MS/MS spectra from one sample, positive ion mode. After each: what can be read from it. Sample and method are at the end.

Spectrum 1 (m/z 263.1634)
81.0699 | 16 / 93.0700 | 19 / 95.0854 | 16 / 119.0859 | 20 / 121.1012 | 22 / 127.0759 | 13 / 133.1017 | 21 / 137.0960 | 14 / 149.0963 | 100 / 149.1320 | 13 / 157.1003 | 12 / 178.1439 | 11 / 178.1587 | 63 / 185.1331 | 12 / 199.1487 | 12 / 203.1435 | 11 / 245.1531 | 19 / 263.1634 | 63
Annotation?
Best ion formula, uncertain: C16H23O3+. Elutes at 4.9 min.
Peak formulas, by exact mass: 81.0699: C6H9+ (C10H14O3 lost); 93.0700: C7H9+ (C9H14O3 lost); 95.0854: C7H11+ (C9H12O3 lost); 119.0859: C9H11+ (C7H12O3 lost); 121.1012: C9H13+ (C7H10O3 lost); 127.0759: C7H11O2+ (C9H12O lost); 133.1017: C10H13+ (C6H10O3 lost); 137.0960: C9H13O+ (C7H10O2 lost); 149.0963: C10H13O+ (C6H10O2 lost); 149.1320: C11H17+ (C5H6O3 lost); 157.1003: C12H13+ (C4H10O3 lost); 185.1331: C14H17+ (C2H6O3 lost); 199.1487: C15H19+ (CH2O2 + H2O lost); 203.1435: C14H19O+ (C2H4O2 lost); 245.1531: C16H21O2+ (H2O lost); 263.1634: C16H23O3+ (precursor)

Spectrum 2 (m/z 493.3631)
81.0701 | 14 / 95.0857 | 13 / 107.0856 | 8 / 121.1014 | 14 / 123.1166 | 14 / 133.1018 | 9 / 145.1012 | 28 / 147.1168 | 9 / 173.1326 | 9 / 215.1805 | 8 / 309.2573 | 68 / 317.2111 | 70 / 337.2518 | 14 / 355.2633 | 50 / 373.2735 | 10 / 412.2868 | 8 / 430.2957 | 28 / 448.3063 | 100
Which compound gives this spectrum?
Likely formula C28H45NO5 ([M+NH4]+, ion C28H49N2O5+). Elutes at 4.8 min.
Peak formulas, by exact mass: 81.0701: C6H9+; 95.0857: C7H11+; 107.0856: C8H11+; 121.1014: C9H13+; 123.1166: C9H15+; 133.1018: C10H13+; 145.1012: C11H13+; 147.1168: C11H15+; 173.1326: C13H17+; 215.1805: C16H23+; 317.2111: C20H29O3+ (C8H20N2O2 lost); 373.2735: C24H37O3+ (C4H12N2O2 lost); 430.2957: C26H40NO4+ (C2H9NO lost); 448.3063: C26H42NO5+ (C2H7N lost)

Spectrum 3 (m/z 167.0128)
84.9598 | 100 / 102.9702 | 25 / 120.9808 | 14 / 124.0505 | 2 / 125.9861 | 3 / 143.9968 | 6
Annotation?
Likely inorganic or metal-containing ion. Elutes at 4.9 min.

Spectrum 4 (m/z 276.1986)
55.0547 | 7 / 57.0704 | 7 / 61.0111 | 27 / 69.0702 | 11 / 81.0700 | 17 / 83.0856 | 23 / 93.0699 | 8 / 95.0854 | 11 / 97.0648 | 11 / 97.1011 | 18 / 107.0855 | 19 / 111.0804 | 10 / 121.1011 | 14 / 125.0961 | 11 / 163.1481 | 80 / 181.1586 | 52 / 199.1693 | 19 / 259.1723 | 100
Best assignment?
Mass differences fit NH3 to 259.1723. Ranked ion formulas (unconfirmed): C14H30NO2S+ (100% of fragment height). Top candidate: [M+H]+ of C14H29NO2S. If C14H30NO2S+: peaks explained: 259.1723 C14H27O2S+, 199.1693 C12H23O2+, 181.1586 C12H21O+, 163.1481 C12H19+, 125.0961 C8H13O+, 121.1011 C9H13+, 111.0804 C7H11O+, 107.0855 C8H11+, 97.1011 C7H13+, 97.0648 C6H9O+, 95.0854 C7H11+, 93.0699 C7H9+, 83.0856 C6H11+, 81.0700 C6H9+, 69.0702 C5H9+, 61.0111 C2H5S+, 57.0704 C4H9+, 55.0547 C4H7+. Elutes at 4.8 min.

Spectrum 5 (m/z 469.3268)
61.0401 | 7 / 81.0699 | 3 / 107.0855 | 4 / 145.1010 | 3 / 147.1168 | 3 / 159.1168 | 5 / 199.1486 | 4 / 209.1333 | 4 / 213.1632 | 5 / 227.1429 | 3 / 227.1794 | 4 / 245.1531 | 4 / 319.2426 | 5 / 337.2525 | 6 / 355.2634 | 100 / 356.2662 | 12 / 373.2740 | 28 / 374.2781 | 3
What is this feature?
Likely formula C25H41NO6 ([M+NH4]+, ion C25H45N2O6+). Elutes at 4.9 min.
Structure candidates for C25H41NO6 [M+NH4]+, most likely first: 0.22 CC(CCC(=O)O)C1CCC2C3C(O)CC4CC(OC(N)=O)CCC4(C)C3CC(O)C12C (in silico); 0.78 other
Peak formulas, by exact mass: 159.1168: C12H15+; 213.1632: C16H21+; 245.1531: C16H21O2+; 319.2426: C24H31+ (CH14N2O6 lost); 337.2525: C24H33O+ (CH12N2O5 lost); 355.2634: C24H35O2+ (CH10N2O4 lost); 373.2740: C24H37O3+ (CH8N2O3 lost)

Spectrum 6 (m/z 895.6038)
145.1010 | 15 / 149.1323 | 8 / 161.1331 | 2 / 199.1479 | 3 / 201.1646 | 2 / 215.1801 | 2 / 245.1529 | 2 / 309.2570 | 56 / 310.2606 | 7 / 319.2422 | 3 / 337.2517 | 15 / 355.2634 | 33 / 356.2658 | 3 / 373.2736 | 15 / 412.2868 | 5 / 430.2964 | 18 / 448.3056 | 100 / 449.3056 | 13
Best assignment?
Best ion formula, uncertain: C52H83N2O10+. Class: Steroids and steroid derivatives. Elutes at 4.8 min.
Peak formulas, by exact mass: 145.1010: C11H13+; 149.1323: C11H17+; 309.2570: C23H33+; 337.2517: C24H33O+; 355.2634: C24H35O2+; 373.2736: C24H37O3+; 430.2964: C26H40NO4+; 448.3056: C26H42NO5+; 449.3056: C30H41O3+

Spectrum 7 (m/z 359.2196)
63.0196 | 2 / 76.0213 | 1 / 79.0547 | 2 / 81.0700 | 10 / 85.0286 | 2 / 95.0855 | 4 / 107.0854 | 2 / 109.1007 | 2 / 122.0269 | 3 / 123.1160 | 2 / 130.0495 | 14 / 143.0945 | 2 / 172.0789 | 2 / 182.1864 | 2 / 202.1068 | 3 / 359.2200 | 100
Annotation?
Ion formula C20H32NaO4+; adduct and structure open. This ion alone may not settle the call. Elutes at 4.9 min.

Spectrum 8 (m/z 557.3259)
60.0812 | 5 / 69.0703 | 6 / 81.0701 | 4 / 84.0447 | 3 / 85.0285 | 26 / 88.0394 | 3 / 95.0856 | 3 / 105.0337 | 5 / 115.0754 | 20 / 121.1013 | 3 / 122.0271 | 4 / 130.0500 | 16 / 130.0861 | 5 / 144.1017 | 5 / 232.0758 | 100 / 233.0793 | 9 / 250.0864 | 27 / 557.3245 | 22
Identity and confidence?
Small ions: 130.0500 C5H8NO3+, 115.0754 C6H11O2+, 85.0285 C4H5O2+, 69.0703 C5H9+. Elutes at 4.9 min.

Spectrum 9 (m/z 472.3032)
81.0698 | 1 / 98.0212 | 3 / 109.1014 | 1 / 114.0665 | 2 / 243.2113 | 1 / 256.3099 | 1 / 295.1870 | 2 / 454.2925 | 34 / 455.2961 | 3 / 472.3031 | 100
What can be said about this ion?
Likely Glycoursodeoxycholic acid, CC(CCC(=O)NCC(=O)O)C1CCC2C3C(O)CC4CC(O)CCC4(C)C3CCC12C or a close isomer (C26H43NO5, [M+Na]+). Class: Steroids and steroid derivatives. Elutes at 4.8 min.
Structure candidates for C26H43NO5 [M+Na]+, most likely first: 0.22 Glycoursodeoxycholic acid, CC(CCC(=O)NCC(=O)O)C1CCC2C3C(O)CC4CC(O)CCC4(C)C3CCC12C; 0.07 Glycohyodeoxycholic acid, CC(CCC(=O)NCC(=O)O)C1CCC2C3CC(O)C4CC(O)CCC4(C)C3CCC12C; 0.06 glycodeoxycholic acid, CC(CCC(=O)NCC(=O)O)C1CCC2C3CCC4CC(O)CCC4(C)C3CC(O)C12C; 0.65 other
Peak formulas, by exact mass: 98.0212: C2H5NNaO2+; 295.1870: C15H28NaO4+ (C11H15NO lost); 454.2925: C26H41NNaO4+ (H2O lost); 472.3031: C26H43NNaO5+ (precursor)

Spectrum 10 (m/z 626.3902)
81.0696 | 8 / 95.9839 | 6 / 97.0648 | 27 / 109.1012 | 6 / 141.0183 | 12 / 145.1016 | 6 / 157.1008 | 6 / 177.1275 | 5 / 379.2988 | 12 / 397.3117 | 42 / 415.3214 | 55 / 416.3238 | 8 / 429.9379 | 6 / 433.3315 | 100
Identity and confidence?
Best ion formula, uncertain: C33H56NO10+. Elutes at 4.8 min.
Peak formulas, by exact mass: 81.0696: C6H9+; 97.0648: C6H9O+; 109.1012: C8H13+; 141.0183: C6H5O4+; 145.1016: C11H13+; 157.1008: C12H13+; 177.1275: C12H17O+; 397.3117: C27H41O2+; 415.3214: C27H43O3+; 433.3315: C27H45O4+ (C6H11NO6 lost)

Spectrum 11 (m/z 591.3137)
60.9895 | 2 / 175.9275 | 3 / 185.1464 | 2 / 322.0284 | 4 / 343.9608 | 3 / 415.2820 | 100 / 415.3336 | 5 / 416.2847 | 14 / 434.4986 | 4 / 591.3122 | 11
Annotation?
Best ion formula, uncertain: C30H48NaO10+. Elutes at 5.0 min.
Structure candidates for C30H48O10 [M+Na]+, most likely first: 0.14 deoxycholic acid 3-glucuronide, CC(CCC(=O)O)C1CCC2C3CCC4CC(OC5OC(C(=O)O)C(O)C(O)C5O)CCC4(C)C3CC(O)C12C; 0.06 deoxycholoyl-24-O-(beta-glucuronate), CC(CCC(=O)OC1OC(C(=O)O)C(O)C(O)C1O)C1CCC2C3CCC4CC(O)CCC4(C)C3CC(O)C12C; 0.05 CC(CCC(=O)O)C1CCC2C3C(O)CC4CC(OC5OC(C(=O)O)C(O)C(O)C5O)CCC4(C)C3CCC12C; 0.75 other
Peak formulas, by exact mass: 415.2820: C24H40NaO4+ (C6H8O6 lost); 591.3122: C30H48NaO10+ (precursor)

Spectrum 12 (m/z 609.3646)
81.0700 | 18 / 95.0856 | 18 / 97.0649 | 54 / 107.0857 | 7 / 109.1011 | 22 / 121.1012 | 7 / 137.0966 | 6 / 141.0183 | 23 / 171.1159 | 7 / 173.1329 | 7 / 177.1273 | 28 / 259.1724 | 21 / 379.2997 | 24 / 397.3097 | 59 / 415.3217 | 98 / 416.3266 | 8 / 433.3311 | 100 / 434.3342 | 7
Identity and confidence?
Likely formula C33H52O10 ([M+H]+, ion C33H53O10+). Class: Steroids and steroid derivatives. Elutes at 4.8 min.
Peak formulas, by exact mass: 81.0700: C6H9+; 95.0856: C7H11+; 97.0649: C6H9O+; 107.0857: C8H11+; 109.1011: C8H13+; 121.1012: C9H13+; 137.0966: C9H13O+; 141.0183: C6H5O4+; 171.1159: C13H15+; 173.1329: C13H17+; 177.1273: C12H17O+; 379.2997: C27H39O+; 397.3097: C27H41O2+; 415.3217: C27H43O3+ (C6H10O7 lost); 433.3311: C27H45O4+ (C6H8O6 lost)

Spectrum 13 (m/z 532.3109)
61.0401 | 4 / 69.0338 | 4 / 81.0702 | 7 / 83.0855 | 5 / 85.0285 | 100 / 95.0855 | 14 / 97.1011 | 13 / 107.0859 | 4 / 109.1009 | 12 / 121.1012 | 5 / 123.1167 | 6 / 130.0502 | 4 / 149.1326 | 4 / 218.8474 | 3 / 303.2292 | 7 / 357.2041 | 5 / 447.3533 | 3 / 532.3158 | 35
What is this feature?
Best ion formula, uncertain: C26H46NO10+. This ion alone may not settle the call. Elutes at 4.8 min.
Peak formulas, by exact mass: 69.0338: C4H5O+; 81.0702: C6H9+; 83.0855: C6H11+; 85.0285: C4H5O2+; 95.0855: C7H11+; 97.1011: C7H13+; 109.1009: C8H13+; 121.1012: C9H13+; 123.1167: C9H15+; 149.1326: C11H17+; 532.3158: C26H46NO10+ (precursor)

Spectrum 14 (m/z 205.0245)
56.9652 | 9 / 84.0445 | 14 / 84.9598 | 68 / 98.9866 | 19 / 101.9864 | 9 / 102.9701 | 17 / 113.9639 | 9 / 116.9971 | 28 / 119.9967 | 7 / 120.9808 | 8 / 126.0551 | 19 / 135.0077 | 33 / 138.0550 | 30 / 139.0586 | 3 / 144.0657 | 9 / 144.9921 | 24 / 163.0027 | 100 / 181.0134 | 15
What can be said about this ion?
Probably not a sample metabolite as such: calcium adduct ion, CaC3H9N4O4+. Elutes at 4.7 min.

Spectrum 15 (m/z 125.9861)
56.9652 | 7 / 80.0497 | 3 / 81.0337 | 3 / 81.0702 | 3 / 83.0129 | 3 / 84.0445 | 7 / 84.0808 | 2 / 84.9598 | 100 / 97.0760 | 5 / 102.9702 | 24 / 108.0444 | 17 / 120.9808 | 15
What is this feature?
Probably not a sample metabolite as such: calcium adduct ion, CaC3H4NO2+. Elutes at 4.8 min.

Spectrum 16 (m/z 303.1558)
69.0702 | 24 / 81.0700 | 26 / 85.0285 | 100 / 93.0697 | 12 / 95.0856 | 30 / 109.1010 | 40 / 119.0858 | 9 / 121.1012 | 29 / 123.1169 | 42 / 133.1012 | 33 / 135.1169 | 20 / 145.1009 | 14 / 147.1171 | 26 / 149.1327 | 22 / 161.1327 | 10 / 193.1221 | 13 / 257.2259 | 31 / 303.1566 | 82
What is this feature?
Best ion formula, uncertain: C16H24NaO4+. Elutes at 4.7 min.
Peak formulas, by exact mass: 69.0702: C5H9+; 81.0700: C6H9+; 85.0285: C4H5O2+; 93.0697: C7H9+; 95.0856: C7H11+; 109.1010: C8H13+ (C8H11NaO4 lost); 119.0858: C9H11+ (C7H13NaO4 lost); 121.1012: C9H13+ (C7H11NaO4 lost); 123.1169: C9H15+ (C7H9NaO4 lost); 133.1012: C10H13+ (C6H11NaO4 lost); 135.1169: C10H15+ (C6H9NaO4 lost); 145.1009: C11H13+ (C5H11NaO4 lost); 147.1171: C11H15+ (C5H9NaO4 lost); 149.1327: C11H17+ (C5H7NaO4 lost); 161.1327: C12H17+ (C4H7NaO4 lost); 193.1221: C12H17O2+ (C4H7NaO2 lost); 303.1566: C16H24NaO4+ (precursor)

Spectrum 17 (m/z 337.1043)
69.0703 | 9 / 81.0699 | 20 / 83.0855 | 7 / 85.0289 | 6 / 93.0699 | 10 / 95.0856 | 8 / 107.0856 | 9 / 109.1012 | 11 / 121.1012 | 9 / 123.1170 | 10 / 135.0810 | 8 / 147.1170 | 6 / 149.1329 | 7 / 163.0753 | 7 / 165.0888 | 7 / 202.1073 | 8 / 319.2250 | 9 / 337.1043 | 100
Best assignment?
Best ion formula, uncertain: C18H18NaO5+. Elutes at 4.9 min.
Peak formulas, by exact mass: 69.0703: C5H9+; 81.0699: C6H9+; 83.0855: C6H11+; 85.0289: C4H5O2+; 93.0699: C7H9+; 95.0856: C7H11+; 107.0856: C8H11+; 109.1012: C8H13+; 121.1012: C9H13+; 135.0810: C9H11O+; 147.1170: C11H15+ (C7H3NaO5 lost); 163.0753: C10H11O2+ (C8H7NaO3 lost); 337.1043: C18H18NaO5+ (precursor)

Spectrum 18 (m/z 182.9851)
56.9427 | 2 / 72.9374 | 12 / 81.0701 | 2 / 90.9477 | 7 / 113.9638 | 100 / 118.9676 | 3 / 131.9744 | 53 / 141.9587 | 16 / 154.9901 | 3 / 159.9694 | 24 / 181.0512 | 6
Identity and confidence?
Likely inorganic or metal-containing ion. Elutes at 5.0 min.

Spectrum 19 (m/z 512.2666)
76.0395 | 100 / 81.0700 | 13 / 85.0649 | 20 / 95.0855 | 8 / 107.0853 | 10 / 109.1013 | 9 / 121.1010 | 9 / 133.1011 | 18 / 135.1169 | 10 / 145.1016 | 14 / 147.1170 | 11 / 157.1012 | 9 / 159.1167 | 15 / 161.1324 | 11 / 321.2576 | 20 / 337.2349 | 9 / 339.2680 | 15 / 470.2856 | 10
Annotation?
Likely formula C26H41NO7S ([M+H]+, ion C26H42NO7S+). Elutes at 4.8 min.
Structure candidates, most likely first: 0.27 CC(CCC(=O)NCC(=O)O)C1CCC2C3CC=C4CC(OS(=O)(=O)O)CCC4(C)C3CCC12C as [M+H]+; 0.05 CC(CCC(=O)NCC(=O)O)C1CCC2C3C(O)CC4CC(OS(=O)(=O)O)CCC4(C)C3CCC12C as [M+H-H2O]+; 0.68 other
Peak formulas, by exact mass: 76.0395: C2H6NO2+; 81.0700: C6H9+; 85.0649: C5H9O+; 95.0855: C7H11+; 107.0853: C8H11+; 109.1013: C8H13+; 121.1010: C9H13+; 133.1011: C10H13+; 135.1169: C10H15+; 145.1016: C11H13+; 147.1170: C11H15+; 157.1012: C12H13+; 159.1167: C12H15+; 161.1324: C12H17+; 321.2576: C24H33+ (C2H9NO7S lost); 339.2680: C24H35O+ (C2H7NO6S lost)

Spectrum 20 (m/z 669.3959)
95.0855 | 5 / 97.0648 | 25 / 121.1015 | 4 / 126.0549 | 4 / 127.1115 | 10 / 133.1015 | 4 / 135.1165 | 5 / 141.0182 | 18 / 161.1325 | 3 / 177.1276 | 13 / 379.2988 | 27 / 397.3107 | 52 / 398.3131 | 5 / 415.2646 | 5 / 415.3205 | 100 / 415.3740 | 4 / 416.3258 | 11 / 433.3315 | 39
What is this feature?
Small ions: 97.0648 C6H9O+. Ranked ion formulas (unconfirmed): C34H57N2O11+ (97% of fragment height). Elutes at 4.9 min.

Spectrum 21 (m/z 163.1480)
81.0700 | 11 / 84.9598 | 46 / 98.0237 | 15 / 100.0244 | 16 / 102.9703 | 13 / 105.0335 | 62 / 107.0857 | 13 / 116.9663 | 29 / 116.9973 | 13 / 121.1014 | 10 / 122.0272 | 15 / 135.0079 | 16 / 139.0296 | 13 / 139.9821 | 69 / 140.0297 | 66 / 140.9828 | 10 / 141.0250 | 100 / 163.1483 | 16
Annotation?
Ion formula C12H19+; adduct and structure open. May be an in-source fragment. Some main peaks are unassigned, so the spectrum may be mixed. Elutes at 4.8 min.

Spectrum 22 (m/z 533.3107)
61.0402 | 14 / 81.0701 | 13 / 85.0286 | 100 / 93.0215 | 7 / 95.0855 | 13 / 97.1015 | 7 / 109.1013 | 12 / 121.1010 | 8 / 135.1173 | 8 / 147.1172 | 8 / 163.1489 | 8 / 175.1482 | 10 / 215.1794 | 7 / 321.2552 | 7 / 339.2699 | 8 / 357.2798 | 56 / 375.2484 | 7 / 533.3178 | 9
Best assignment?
Best ion formula, uncertain: C30H45O8+. Elutes at 5.0 min.
Structure candidates for C30H44O8 [M+H]+, most likely first: 0.08 Cardenolide B-1, COC1C(O)C(C)OC(OC2CCC3(C)C(CCC45OC46CCC(C4=CC(=O)OC4)C6(C)CCC35)C2)C1O; 0.05 Acofrioside L, COC1C(O)C(C)OC(OC2C=C3CCC4C(CCC5(C)C(C6=CC(=O)OC6)CCC45O)C3(C)CC2)C1O; 0.87 other
Peak formulas, by exact mass: 81.0701: C6H9+; 85.0286: C4H5O2+; 95.0855: C7H11+; 97.1015: C7H13+; 109.1013: C8H13+; 121.1010: C9H13+; 135.1173: C10H15+; 147.1172: C11H15+; 163.1489: C12H19+; 175.1482: C13H19+; 215.1794: C16H23+; 339.2699: C24H35O+ (C6H10O7 lost); 357.2798: C24H37O2+ (C6H8O6 lost)

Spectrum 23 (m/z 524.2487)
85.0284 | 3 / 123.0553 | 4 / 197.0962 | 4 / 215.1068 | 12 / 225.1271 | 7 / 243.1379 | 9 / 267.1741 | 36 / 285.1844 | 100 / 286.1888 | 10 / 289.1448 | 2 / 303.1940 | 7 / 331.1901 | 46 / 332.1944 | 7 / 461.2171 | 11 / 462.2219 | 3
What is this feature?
Likely formula C26H34O10 ([M+NH4]+, ion C26H38NO10+). Class: Prenol lipids. Elutes at 4.9 min.
Peak formulas, by exact mass: 197.0962: C14H13O+; 215.1068: C14H15O2+; 225.1271: C16H17O+; 243.1379: C16H19O2+; 267.1741: C19H23O+; 285.1844: C19H25O2+; 303.1940: C19H27O3+; 331.1901: C20H27O4+ (C6H11NO6 lost); 461.2171: C25H33O8+ (CH5NO2 lost)

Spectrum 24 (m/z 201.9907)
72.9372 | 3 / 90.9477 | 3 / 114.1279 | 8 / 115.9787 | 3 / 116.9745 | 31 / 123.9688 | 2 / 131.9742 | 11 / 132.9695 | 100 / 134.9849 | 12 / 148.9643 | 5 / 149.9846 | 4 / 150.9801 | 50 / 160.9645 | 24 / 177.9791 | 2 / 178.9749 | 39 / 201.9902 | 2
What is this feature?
Likely inorganic or metal-containing ion. Elutes at 4.7 min.

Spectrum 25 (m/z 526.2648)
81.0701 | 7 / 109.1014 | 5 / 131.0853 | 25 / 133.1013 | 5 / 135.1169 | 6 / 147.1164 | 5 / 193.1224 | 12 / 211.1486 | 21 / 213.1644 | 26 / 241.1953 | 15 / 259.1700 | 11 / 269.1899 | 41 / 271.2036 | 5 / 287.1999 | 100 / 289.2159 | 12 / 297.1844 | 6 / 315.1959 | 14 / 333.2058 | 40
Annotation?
Likely formula C26H36O10 ([M+NH4]+, ion C26H40NO10+). Elutes at 4.7 min.
Peak formulas, by exact mass: 81.0701: C6H9+; 109.1014: C8H13+; 131.0853: C10H11+; 133.1013: C10H13+; 135.1169: C10H15+; 147.1164: C11H15+; 193.1224: C12H17O2+; 211.1486: C16H19+; 213.1644: C16H21+; 241.1953: C18H25+; 259.1700: C17H23O2+; 269.1899: C19H25O+; 287.1999: C19H27O2+; 289.2159: C19H29O2+; 297.1844: C20H25O2+; 315.1959: C20H27O3+; 333.2058: C20H29O4+ (C6H11NO6 lost)

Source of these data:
Species: Homo sapiens
Instrument: Q Exactive
Sample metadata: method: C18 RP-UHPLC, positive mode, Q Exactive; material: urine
Title: IIN - Seed Urine Data
Tags: Urine, Diabetes, Human
Repository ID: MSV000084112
